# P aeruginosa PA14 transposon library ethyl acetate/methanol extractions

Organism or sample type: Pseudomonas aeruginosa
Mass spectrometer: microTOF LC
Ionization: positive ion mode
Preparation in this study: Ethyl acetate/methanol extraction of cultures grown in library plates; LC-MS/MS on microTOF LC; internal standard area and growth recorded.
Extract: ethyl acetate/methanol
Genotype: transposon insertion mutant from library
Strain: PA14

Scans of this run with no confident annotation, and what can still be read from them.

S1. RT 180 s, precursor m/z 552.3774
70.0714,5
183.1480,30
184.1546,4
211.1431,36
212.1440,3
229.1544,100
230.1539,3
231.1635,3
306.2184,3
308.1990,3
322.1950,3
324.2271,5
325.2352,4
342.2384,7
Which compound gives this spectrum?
C28H50N5O6+; most likely C28H49N5O6 as [M+H]+. No structure assigned. Confidence 0.78.
Chance of each structure for C28H49N5O6 [M+H]+: 0.15 CC(C)CC(N)C(=O)N1CCCC1C(=O)NC(CC(C)C)C(=O)N1CCCC1C(=O)NC(CC(C)C)C(=O)O | 0.03 CCC(C)C(N)C(=O)N1CCCC1C(=O)NC(C(=O)N1CCCC1C(=O)NC(C(=O)O)C(C)CC)C(C)CC (in silico) | 0.82 something else

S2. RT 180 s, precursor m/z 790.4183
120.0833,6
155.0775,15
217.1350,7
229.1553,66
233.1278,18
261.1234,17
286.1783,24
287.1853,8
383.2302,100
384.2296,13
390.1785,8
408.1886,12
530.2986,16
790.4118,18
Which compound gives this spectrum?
[M+H]+ of C41H55N7O9; probably CCC(C)C(NC(=O)C1CCCN1C(=O)CNC(=O)C1CCCN1C(=O)C(Cc1ccccc1)NC(=O)C1CCCN1C(=O)C(N)Cc1ccc(O)cc1)C(=O)O or a near isomer. Confidence 0.71.
Chance of each structure for C41H55N7O9 [M+H]+: 0.71 CCC(C)C(NC(=O)C1CCCN1C(=O)CNC(=O)C1CCCN1C(=O)C(Cc1ccccc1)NC(=O)C1CCCN1C(=O)C(N)Cc1ccc(O)cc1)C(=O)O | 0.29 something else

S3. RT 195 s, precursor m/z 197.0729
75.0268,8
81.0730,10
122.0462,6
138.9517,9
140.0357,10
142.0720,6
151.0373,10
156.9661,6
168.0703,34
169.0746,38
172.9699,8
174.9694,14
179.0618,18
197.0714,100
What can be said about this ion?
Mass differences fit H2O to 179.0618. C12H9N2O+; most likely C12H8N2O as [M+H]+. No structure assigned.

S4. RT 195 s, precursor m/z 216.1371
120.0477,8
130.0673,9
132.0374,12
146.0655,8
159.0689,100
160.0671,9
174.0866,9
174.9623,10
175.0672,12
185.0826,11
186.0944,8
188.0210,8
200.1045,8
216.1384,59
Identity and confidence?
C14H18NO+; most likely C14H17NO as [M+H]+. No structure assigned. Confidence 0.72.
Chance of each structure for C14H17NO [M+H]+: 0.16 Pseudane V, CCCCCc1cc(=O)c2ccccc2[nH]1 | 0.84 something else

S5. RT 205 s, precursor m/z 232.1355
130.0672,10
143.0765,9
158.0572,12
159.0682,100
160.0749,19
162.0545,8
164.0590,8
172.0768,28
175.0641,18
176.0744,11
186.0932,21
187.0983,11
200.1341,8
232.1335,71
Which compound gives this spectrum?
Mass differences fit C2H6O to 186.0932. C14H18NO2+; most likely C14H17NO2 as [M+H]+. No structure assigned. Confidence 0.83.

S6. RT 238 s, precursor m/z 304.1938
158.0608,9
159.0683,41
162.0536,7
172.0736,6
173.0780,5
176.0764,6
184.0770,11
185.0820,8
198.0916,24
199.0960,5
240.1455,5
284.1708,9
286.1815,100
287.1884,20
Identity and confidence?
Mass differences fit H2O to 286.1815. Best ion formula, uncertain: C18H26NO3+. Confidence 0.61.

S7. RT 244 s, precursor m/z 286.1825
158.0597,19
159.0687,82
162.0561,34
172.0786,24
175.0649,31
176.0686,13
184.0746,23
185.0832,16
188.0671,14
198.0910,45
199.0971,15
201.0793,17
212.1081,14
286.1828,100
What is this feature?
[M+H]+ of C18H23NO2; best candidate, uncertain: 1-hydroxy-2-(non-1-en-1-yl)quinolin-4-one, CCCCCCCC=Cc1cc(=O)c2ccccc2n1O. Class: Quinolines and derivatives. Confidence 0.55.
Chance of each structure for C18H23NO2 [M+H]+: 0.55 1-hydroxy-2-(non-1-en-1-yl)quinolin-4-one, CCCCCCCC=Cc1cc(=O)c2ccccc2n1O | 0.17 CCCCCC=CCc1c(C)c(O)c2ccccc2[n+]1[O-] | 0.28 something else

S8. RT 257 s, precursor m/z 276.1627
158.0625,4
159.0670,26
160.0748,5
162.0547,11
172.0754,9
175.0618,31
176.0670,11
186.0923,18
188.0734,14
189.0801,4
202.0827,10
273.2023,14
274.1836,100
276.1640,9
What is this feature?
Best ion formula, uncertain: C16H22NO3+. This scan alone may not settle the call. Some main peaks are unassigned, so the spectrum may be mixed.

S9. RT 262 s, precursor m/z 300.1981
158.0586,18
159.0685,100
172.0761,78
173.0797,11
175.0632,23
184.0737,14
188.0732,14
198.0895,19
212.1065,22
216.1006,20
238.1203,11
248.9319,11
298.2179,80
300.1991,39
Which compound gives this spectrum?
Probably not a sample metabolite as such: calcium adduct ion, CaC18H30N+. Confidence 0.54.

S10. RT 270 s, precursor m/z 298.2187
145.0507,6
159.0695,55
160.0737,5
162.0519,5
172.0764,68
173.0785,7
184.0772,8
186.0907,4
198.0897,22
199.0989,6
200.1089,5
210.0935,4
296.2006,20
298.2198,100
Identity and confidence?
Best ion formula, uncertain: C20H28NO+. This scan alone may not settle the call. Confidence 0.74.

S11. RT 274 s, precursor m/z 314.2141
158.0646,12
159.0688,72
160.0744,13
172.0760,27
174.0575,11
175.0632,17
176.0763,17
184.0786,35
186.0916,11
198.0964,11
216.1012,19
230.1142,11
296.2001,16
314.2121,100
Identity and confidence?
Mass differences fit H2O to 296.2001. C20H28NO2+; most likely C20H27NO2 as [M+H]+. No structure assigned. Class: Quinolines and derivatives. Confidence 0.88.
Chance of each structure for C20H27NO2 [M+H]+: 0.30 2-((Z)-undec-4'-enyl)-4-hydroxyquinoline N-oxide, CCCCCCC=CCCCc1cc(O)c2ccccc2[n+]1[O-] | 0.70 something else

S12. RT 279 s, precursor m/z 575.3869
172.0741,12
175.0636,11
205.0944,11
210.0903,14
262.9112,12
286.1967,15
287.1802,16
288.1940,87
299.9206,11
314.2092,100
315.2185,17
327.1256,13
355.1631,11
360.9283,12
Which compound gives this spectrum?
C36H51N2O4+; most likely C18H25NO2 as [2M+H]+. No structure assigned. This ion alone may not settle the call. Confidence 0.81.

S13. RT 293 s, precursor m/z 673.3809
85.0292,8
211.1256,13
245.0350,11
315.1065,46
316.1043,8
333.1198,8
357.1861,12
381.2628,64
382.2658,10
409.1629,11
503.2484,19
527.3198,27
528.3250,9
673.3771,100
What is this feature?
Mass differences fit C6H10O4 to 527.3198. [M+Na]+ of C32H58O13; a weak lead is Rha-Rha-C10-C10, CCCCCCCC(CC(=O)O)OC(=O)CC(CCCCCCC)OC1OC(C)C(O)C(O)C1OC1OC(C)C(O)C(O)C1O or something close to it. Class: Fatty Acyls. Confidence 0.62.
Chance of each structure for C32H58O13 [M+Na]+: 0.62 Rha-Rha-C10-C10, CCCCCCCC(CC(=O)O)OC(=O)CC(CCCCCCC)OC1OC(C)C(O)C(O)C1OC1OC(C)C(O)C(O)C1O | 0.06 CCCCCCCC(CC(=O)O)OC(=O)CC(CCCCCCC)OC1OC(C)C(O)C(OC2OC(C)C(O)C(O)C2O)C1O | 0.05 CCCCCCCC(CC(=O)O)OC(=O)CC(CCCCCCC)OC1(OC2OC(C)C(O)C(O)C2O)COC(C)C(O)C1O | 0.04 CCCCCC(C)C(CC(=O)O)OC(=O)CC(OC1OC(C)C(O)C(O)C1OC1OC(C)C(O)C(O)C1O)C(C)CCCCC | 0.23 something else

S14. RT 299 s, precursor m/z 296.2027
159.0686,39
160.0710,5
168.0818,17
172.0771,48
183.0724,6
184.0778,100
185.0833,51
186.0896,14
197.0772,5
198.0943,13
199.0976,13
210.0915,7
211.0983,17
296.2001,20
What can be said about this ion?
Best ion formula, uncertain: C20H26NO+. Confidence 0.80.

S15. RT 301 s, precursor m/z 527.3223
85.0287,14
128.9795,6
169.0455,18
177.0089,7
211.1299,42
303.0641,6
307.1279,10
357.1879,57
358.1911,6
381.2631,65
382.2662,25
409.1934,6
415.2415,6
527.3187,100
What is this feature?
Mass differences fit C6H10O4 to 381.2631. [M+Na]+ of C26H48O9; a weak lead is Rha-C10-C10, CCCCCCCC(CC(=O)O)OC(=O)CC(CCCCCCC)OC1OC(C)C(O)C(O)C1O or something close to it. Confidence 0.58.
Chance of each structure for C26H48O9 [M+Na]+: 0.58 Rha-C10-C10, CCCCCCCC(CC(=O)O)OC(=O)CC(CCCCCCC)OC1OC(C)C(O)C(O)C1O | 0.05 CC1OC(OCCCCCCCCCC(=O)OCCCCCCCCCC(=O)O)C(O)C(O)C1O | 0.37 something else
